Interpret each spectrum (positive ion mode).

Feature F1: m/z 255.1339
89.0602:175[C4H9O2+] 107.0706:176[C4H11O3+] 121.0762:50[C7H9N2+] 149.0710:999[C8H9N2O+] 150.0745:103 167.0814:45[C8H11N2O2+ (loss of C4H8O2)] 193.0972:340[C10H13N2O2+ (loss of C2H6O2)] 194.1005:44
ID: Tentatively Cc1ccc(NC(=O)OCCOCCO)cc1N or a related isomer (C12H18N2O4, [M+H]+). Likely class: Benzene and substituted derivatives. Confidence 0.51. Eluted at 1.3 min.
Chance of each structure for C12H18N2O4 [M+H]+: Cc1ccc(NC(=O)OCCOCCO)cc1N: 39% | Cc1ccc(N)cc1NC(=O)OCCOCCO: 21% | Cc1c(N)cccc1NC(=O)OCCOCCO: 15% | something else: 25%

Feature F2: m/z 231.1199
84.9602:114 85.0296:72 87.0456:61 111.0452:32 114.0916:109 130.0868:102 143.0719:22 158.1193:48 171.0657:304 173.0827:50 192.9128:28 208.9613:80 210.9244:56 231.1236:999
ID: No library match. No confident formula. Eluted at 1.3 min.

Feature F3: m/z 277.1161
87.0450:32[C4H7O2+] 100.0763:83[C5H10NO+] 114.0928:59[C6H12NO+] 130.0882:55 145.0871:25[C7H13O3+] 149.0233:117[C8H5O3+] 155.0715:34 158.1193:22 173.0834:62 174.1124:100[C8H16NO3+] 213.9244:20 215.9032:18 254.9136:35 277.1157:999[C12H18N2NaO4+ (precursor)]
ID: Tentatively Cc1ccc(NC(=O)OCCOCCO)cc1N or a related isomer (C12H18N2O4, [M+Na]+). Likely class: Benzene and substituted derivatives. This ion alone may not settle the call. Confidence 0.50. Eluted at 1.3 min.

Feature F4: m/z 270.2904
100.1124:30 114.0916:65 114.1280:39 123.0917:76 156.1747:999[C10H22N+] 157.1782:127
ID: Best ion formula, uncertain: C16H36N3+. Confidence 0.61. Eluted at 1.3 min.

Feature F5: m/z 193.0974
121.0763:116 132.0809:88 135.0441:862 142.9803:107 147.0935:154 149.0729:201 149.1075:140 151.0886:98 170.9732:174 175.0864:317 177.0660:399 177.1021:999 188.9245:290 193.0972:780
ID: Composition C10H13N2O2+; not identified further. Eluted at 1.3 min.

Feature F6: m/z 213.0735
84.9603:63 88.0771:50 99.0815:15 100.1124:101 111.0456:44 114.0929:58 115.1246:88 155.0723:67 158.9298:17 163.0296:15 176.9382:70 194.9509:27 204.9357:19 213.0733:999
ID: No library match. No confident formula. By mass alone: 99.0815 C6H11O+. Eluted at 1.3 min.

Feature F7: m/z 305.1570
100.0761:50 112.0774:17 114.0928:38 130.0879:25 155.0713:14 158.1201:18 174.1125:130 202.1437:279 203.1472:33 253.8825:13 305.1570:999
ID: Best ion formula, uncertain: C12H26NaO7+. A better scan would help confirm this. Eluted at 1.3 min.

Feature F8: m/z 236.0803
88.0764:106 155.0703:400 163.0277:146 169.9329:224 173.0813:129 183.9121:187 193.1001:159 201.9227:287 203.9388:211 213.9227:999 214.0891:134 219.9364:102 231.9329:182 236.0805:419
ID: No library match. No confident formula. By mass alone: 88.0764 C4H10NO+. Eluted at 1.4 min.

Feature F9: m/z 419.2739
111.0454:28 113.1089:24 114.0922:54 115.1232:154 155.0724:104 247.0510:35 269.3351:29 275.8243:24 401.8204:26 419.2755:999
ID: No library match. No confident formula. By mass alone: 115.1232 C6H15N2+, 114.0922 C6H12NO+, 111.0454 C6H7O2+. Eluted at 1.4 min.

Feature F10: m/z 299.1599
89.0602:999[C4H9O2+] 107.0705:162[C4H11O3+] 114.0917:100[C6H12NO+] 123.0919:147[C7H11N2+] 133.0878:553 149.0730:281 175.0891:196 177.1124:121[C8H17O4+] 193.0972:705[C10H13N2O2+] 194.1011:74 237.1238:135[C12H17N2O3+ (loss of C2H6O2)] 239.1529:65 283.1751:481 299.1593:109[C14H23N2O5+ (precursor)]
ID: Best ion formula, uncertain: C14H23N2O5+. A better scan would help confirm this. Confidence 0.80. Eluted at 1.4 min.

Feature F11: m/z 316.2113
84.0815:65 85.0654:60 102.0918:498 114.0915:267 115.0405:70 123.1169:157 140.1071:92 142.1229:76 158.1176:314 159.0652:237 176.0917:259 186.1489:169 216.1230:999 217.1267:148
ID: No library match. Candidate ion formulas, none certain: C16H30NO5+ (75% of fragment height). Top candidate: [M+H]+ of C16H29NO5. Assuming C16H30NO5+: fragments: 216.1230 C10H18NO4+, 186.1489 C10H20NO2+, 176.0917 C7H14NO4+, 159.0652 C7H11O4+, 158.1176 C8H16NO2+, 142.1229 C8H16NO+, 140.1071 C8H14NO+, 123.1169 C9H15+, 114.0915 C6H12NO+, 102.0918 C5H12NO+, 85.0654 C5H9O+, 84.0815 C5H10N+. Eluted at 1.4 min.

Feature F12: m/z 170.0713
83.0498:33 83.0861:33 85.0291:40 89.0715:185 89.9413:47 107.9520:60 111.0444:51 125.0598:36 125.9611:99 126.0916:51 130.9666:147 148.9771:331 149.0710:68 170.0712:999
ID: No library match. No confident formula. By mass alone: 89.0715 C3H9N2O+. Eluted at 1.4 min.

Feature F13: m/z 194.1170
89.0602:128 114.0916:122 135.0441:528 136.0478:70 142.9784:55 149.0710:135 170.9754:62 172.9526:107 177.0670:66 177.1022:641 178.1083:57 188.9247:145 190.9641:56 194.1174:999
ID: Composition C11H16NO2+; not identified further. Eluted at 1.4 min.

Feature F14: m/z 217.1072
83.0497:77[C5H7O+] 89.0601:46[C4H9O2+] 101.0601:63[C5H9O2+] 111.0444:264[C6H7O2+] 114.0916:999 115.0950:69 129.0547:102[C6H9O3+ (loss of C4H8O2)] 155.0702:482 156.0735:56 173.0809:393 174.0844:42 194.9435:156 199.0973:40[C10H15O4+ (loss of H2O)] 217.1070:380[C10H17O5+ (precursor)]
ID: Best ion formula, uncertain: C10H17O5+. Confidence 0.78. Eluted at 1.5 min.

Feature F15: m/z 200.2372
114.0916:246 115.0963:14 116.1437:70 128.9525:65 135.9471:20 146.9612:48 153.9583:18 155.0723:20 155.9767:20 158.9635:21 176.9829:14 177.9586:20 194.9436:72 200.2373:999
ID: Best ion formula, uncertain: C13H30N+. A better scan would help confirm this. Eluted at 1.5 min.

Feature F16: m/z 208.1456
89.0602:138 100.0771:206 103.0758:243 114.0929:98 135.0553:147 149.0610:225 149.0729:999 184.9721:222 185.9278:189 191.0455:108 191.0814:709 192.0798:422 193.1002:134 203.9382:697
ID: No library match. No confident formula. Mass differences fit C3H9N to 149.0729. Eluted at 1.5 min.

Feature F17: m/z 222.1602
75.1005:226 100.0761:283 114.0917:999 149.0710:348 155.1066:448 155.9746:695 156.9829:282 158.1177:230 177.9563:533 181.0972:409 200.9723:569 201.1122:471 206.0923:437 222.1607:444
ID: Likely formula C12H19N3O ([M+H]+, ion C12H20N3O+). Some main peaks are unassigned, so the spectrum may be mixed. Eluted at 1.5 min.

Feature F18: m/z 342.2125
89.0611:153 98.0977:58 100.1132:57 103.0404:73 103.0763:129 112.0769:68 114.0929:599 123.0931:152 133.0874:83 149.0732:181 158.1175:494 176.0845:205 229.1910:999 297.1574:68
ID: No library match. No confident formula. By mass alone: 123.0931 C7H11N2+, 112.0769 C6H10NO+, 103.0763 C5H11O2+, 100.1132 C6H14N+, 98.0977 C6H12N+. Eluted at 1.5 min.

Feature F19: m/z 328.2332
89.0602:986[C4H9O2+] 90.0639:47 112.0769:101 114.0916:363 133.0859:826[C6H13O3+] 134.0905:44 158.1196:235 175.1214:106 177.1123:398[C8H17O4+] 195.1256:47 215.1752:542 283.1750:999[C12H27O7+ (loss of C2H7N)] 284.1826:162 328.2379:51
ID: Best ion formula, uncertain: C14H34NO7+. A better scan would help confirm this. Confidence 0.87. Eluted at 1.5 min.

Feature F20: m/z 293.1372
87.0454:34 114.0916:542[C6H12NO+] 123.0934:95 149.0729:99 149.1093:55 158.1176:235 159.1233:48 167.1200:49 193.1002:91 245.1889:21 249.1632:32 259.1440:83 277.1551:86 293.1373:999[C15H18N4NaO+ (precursor)]
ID: Likely formula C15H18N4O ([M+Na]+, ion C15H18N4NaO+). This ion alone may not settle the call. Confidence 0.70. Eluted at 1.6 min.

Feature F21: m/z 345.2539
114.0916:999[C6H12NO+] 115.0950:65 155.0724:38 158.1177:60[C8H16NO2+] 173.0832:38 215.1786:35 345.2535:402[C21H33N2O2+ (precursor)]
ID: Best ion formula, uncertain: C21H33N2O2+. Confidence 0.73. Eluted at 1.6 min.

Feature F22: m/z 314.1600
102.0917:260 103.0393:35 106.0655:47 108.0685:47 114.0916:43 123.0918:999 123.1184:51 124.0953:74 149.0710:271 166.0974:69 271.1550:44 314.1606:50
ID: Best ion formula, uncertain: C15H24NO6+. This spectrum alone may not be enough to confirm it. Some main peaks are unassigned, so the spectrum may be mixed. Eluted at 1.6 min.

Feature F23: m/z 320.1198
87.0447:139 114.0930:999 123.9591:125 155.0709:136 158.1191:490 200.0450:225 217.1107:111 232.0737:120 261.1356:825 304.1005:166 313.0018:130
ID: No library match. No confident formula. By mass alone: 158.1191 C8H16NO2+, 87.0447 C4H7O2+. Eluted at 1.6 min.

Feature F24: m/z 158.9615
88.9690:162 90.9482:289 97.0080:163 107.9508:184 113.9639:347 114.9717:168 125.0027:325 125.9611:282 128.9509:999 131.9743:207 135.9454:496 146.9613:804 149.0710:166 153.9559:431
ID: Reads as inorganic or metal-containing ion. Confidence 0.80. Eluted at 1.6 min.

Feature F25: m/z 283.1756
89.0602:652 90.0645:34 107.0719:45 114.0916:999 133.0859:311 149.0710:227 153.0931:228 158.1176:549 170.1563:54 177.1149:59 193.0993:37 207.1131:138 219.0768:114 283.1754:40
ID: Best ion formula, uncertain: C12H27O7+. Some main peaks are unassigned, so the spectrum may be mixed. Eluted at 1.6 min.

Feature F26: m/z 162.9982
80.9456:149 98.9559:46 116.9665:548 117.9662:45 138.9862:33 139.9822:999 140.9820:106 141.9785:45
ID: Reads as inorganic or metal-containing ion. Confidence 0.80. Eluted at 1.6 min.

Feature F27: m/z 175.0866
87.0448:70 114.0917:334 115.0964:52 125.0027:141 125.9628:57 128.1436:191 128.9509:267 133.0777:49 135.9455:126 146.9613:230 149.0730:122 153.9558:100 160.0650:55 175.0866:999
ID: Best ion formula, uncertain: C10H11N2O+. This spectrum alone may not be enough to confirm it. Eluted at 1.7 min.

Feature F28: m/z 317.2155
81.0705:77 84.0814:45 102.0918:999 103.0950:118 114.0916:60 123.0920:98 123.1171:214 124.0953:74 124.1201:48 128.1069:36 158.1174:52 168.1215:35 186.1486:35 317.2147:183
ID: Likely formula C16H29NO5 ([M+H]+, ion C16H30NO5+). The selected precursor is its M+1 isotope peak. Confidence 0.83. Eluted at 1.7 min.

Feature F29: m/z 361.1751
114.0930:127 123.0919:130[C7H11N2+] 124.0968:51 145.1111:24 155.0714:22 158.1196:28 166.1000:16[C10H14O2+•] 167.1196:24 173.0831:55 193.0984:21 243.1743:48[C15H24NaO+] 275.1143:16 316.1910:16 361.1742:999[C17H26N2NaO5+ (precursor)]
ID: Likely formula C17H26N2O5 ([M+Na]+, ion C17H26N2NaO5+). This ion alone may not settle the call. Confidence 0.71. Eluted at 1.7 min.

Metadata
Species: Homo sapiens
Instrument: Q Exactive
Study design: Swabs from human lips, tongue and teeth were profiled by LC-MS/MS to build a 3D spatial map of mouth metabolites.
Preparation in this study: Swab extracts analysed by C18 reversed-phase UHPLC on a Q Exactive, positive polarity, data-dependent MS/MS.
Method: C18 RP-UHPLC, Q Exactive, positive mode
Material: mouth swab
Study: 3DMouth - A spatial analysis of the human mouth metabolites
Keywords: Human, Swab, Mouth, Teeth
